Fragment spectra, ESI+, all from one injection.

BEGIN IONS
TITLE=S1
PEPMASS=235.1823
86.0953 156 C5H12N+
90.9742 23
105.0114 29
107.0573 19
148.0083 20
168.0360 21
190.0133 20
191.0129 15
235.1805 999 C14H23N2O+ (precursor)
END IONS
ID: C14H23N2O+; most likely C14H22N2O as [M+H]+. No structure assigned. A better scan would help confirm this. Confidence 0.78. Observed at 10.0 min.

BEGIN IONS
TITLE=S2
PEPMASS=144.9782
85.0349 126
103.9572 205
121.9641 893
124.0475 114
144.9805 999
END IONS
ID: Likely inorganic or metal-containing ion. Confidence 0.80. Observed at 9.5 min.

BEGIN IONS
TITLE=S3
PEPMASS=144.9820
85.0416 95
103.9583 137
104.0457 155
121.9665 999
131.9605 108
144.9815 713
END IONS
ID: Likely inorganic or metal-containing ion. Confidence 0.80. Observed at 9.8 min.

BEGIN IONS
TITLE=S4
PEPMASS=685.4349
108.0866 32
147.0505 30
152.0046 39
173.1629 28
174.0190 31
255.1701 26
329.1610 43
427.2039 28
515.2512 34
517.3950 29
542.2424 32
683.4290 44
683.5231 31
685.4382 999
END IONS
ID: Composition C42H63NaO4P+; not identified further. Another ion of the same compound would help confirm this. Observed at 9.8 min.

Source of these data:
Source: Homo sapiens
Mass spectrometer: maXis
Preparation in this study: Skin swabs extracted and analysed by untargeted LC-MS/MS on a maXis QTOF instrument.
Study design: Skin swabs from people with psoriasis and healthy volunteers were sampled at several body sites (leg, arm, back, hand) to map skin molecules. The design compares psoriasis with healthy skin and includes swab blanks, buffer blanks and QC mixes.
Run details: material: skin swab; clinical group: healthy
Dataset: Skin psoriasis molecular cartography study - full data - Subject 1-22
